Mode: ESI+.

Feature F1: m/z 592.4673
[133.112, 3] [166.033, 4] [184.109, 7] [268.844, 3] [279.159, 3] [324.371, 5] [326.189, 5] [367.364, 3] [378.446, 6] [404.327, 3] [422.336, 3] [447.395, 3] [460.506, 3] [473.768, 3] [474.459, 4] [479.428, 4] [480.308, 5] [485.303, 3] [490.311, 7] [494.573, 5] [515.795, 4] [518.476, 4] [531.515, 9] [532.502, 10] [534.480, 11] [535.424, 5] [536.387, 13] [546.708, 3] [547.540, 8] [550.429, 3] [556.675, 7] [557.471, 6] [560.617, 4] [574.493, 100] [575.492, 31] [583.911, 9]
Composition C32H67NO6P+; not identified further. This scan alone may not settle the call. Much of the strong signal is not assigned to this ion. Eluted at 40.0 min.

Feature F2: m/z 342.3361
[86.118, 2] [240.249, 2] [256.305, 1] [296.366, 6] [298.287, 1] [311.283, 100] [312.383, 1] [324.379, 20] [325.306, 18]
Composition C21H44NO2+; not identified further. Eluted at 40.3 min.

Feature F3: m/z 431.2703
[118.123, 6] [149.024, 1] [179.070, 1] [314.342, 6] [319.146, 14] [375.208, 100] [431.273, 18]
Mass differences fit C4H8 to 375.208. By mass alone: 118.123 C6H16NO+. Formula: undetermined. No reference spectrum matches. Eluted at 41.0 min.

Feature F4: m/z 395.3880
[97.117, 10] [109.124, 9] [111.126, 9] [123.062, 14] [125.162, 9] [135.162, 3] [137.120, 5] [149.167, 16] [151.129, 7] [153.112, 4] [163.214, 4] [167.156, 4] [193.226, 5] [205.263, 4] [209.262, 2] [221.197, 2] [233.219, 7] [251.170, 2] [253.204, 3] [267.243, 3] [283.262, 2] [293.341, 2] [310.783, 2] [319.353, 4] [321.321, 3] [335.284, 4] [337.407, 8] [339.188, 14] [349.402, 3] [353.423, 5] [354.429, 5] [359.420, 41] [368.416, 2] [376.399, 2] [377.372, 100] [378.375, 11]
Best ion formula, uncertain: C26H51O2+. Eluted at 42.0 min.

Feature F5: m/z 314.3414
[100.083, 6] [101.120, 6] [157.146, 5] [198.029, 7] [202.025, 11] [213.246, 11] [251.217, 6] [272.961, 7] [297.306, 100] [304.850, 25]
Best ion formula, uncertain: C20H44NO+. Much of the strong signal is not assigned to this ion. Eluted at 42.2 min.

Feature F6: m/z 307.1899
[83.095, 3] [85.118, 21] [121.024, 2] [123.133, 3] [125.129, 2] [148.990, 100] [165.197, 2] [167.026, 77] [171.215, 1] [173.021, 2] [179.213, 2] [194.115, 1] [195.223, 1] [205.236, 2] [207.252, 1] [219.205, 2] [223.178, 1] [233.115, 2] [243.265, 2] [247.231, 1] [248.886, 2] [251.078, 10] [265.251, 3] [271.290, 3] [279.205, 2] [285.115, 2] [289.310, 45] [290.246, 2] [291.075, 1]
Composition C18H27O4+; not identified further. This scan alone may not settle the call. Much of the strong signal is not assigned to this ion. Eluted at 42.7 min.

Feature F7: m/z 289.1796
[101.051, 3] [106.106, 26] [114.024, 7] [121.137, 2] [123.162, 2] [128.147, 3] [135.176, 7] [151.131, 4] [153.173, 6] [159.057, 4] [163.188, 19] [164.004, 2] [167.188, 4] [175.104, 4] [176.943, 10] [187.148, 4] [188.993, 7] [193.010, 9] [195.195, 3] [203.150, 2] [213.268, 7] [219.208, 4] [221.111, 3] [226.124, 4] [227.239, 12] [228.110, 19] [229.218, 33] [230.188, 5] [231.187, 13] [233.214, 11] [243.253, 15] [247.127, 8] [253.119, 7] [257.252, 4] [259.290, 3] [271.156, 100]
Best ion formula, uncertain: C18H25O3+. This ion alone may not settle the call. Much of the strong signal is not assigned to this ion. Eluted at 43.4 min.

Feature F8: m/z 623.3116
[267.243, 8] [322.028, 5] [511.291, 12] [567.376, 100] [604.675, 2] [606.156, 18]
Best ion formula, uncertain: C38H43N2O6+. Much of the strong signal is not assigned to this ion. Eluted at 43.9 min.

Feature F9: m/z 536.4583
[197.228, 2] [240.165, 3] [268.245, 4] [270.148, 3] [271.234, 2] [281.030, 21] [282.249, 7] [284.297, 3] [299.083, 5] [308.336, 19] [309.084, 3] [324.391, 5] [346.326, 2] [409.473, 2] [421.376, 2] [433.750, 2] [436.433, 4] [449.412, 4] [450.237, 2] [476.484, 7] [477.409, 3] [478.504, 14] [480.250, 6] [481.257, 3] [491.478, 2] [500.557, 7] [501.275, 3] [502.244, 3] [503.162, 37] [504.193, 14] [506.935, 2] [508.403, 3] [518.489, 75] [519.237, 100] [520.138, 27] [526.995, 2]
Reads as siloxane background ion. This scan alone may not settle the call. Eluted at 44.6 min.

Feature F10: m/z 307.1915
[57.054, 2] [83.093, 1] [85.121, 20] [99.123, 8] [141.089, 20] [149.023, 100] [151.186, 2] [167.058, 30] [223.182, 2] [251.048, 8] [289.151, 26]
Likely formula C18H26O4 ([M+H]+, ion C18H27O4+). Likely class: Benzene and substituted derivatives. This scan alone may not settle the call. Eluted at 44.7 min.
Chance of each structure for C18H26O4 [M+H]+: Dipentyl phthalate, CCCCCOC(=O)c1ccccc1C(=O)OCCCCC 0.30; Diisopentyl phthalate, CC(C)CCOC(=O)c1ccccc1C(=O)OCCC(C)C 0.03; 1-O-butyl 2-O-hexyl benzene-1,2-dicarboxylate, CCCCCCOC(=O)c1ccccc1C(=O)OCCCC 0.03; other 0.64

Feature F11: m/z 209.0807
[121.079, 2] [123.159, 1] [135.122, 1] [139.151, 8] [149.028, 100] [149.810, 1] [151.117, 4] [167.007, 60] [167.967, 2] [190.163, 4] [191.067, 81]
Likely formula C11H12O4 ([M+H]+, ion C11H13O4+). Much of the strong signal is not assigned to this ion. Eluted at 44.9 min.

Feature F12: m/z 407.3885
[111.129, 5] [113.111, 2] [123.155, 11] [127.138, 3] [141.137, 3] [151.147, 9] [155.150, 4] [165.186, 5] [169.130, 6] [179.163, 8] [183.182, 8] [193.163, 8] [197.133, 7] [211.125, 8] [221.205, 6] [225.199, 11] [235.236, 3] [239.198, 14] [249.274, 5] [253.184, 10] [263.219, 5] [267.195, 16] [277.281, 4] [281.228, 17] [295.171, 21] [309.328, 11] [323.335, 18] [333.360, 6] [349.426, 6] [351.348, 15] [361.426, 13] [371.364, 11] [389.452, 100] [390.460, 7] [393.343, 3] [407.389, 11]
Composition C27H51O2+; not identified further. This scan alone may not settle the call. Much of the strong signal is not assigned to this ion. Eluted at 44.9 min.

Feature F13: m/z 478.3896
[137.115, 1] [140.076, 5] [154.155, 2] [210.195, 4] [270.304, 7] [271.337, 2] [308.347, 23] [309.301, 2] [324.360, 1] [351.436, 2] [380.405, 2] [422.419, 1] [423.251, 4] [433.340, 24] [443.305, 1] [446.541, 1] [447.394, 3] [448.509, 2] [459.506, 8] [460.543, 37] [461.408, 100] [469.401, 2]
Best ion formula, uncertain: C29H52NO4+. This scan alone may not settle the call. Much of the strong signal is not assigned to this ion. Eluted at 45.3 min.

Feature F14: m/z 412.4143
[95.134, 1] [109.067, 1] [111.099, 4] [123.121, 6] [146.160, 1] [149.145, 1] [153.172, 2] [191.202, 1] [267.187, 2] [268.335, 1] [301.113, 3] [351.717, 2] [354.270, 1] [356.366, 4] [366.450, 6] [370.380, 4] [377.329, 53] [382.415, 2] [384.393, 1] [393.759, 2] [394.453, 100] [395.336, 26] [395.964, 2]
Best ion formula, uncertain: C26H54NO2+. Much of the strong signal is not assigned to this ion. Eluted at 45.4 min.

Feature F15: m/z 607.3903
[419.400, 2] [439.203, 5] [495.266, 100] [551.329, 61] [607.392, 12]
Mass differences fit C4H8 to 551.329. Best ion formula, uncertain: C38H56O4P+. Eluted at 46.4 min.
Chance of each structure for C38H55O4P [M+H]+: CC(C)(C)c1ccc(OP(=O)(Oc2ccc(C(C)(C)C)cc2C(C)(C)C)Oc2ccc(C(C)(C)C)cc2C(C)(C)C)cc1 (in silico) 0.14; other 0.86

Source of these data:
Organism or sample type: Homo sapiens
Instrument: LTQ Orbitrap Velos
Sample metadata: time: 36 h; material: primary human microvascular endothelial cells; extract: MPLEx chloroform phase (lipids); method: lipidomics, positive mode, HSS T3 column, LTQ Orbitrap Velos; treatment: icMERS-CoV infection
Title: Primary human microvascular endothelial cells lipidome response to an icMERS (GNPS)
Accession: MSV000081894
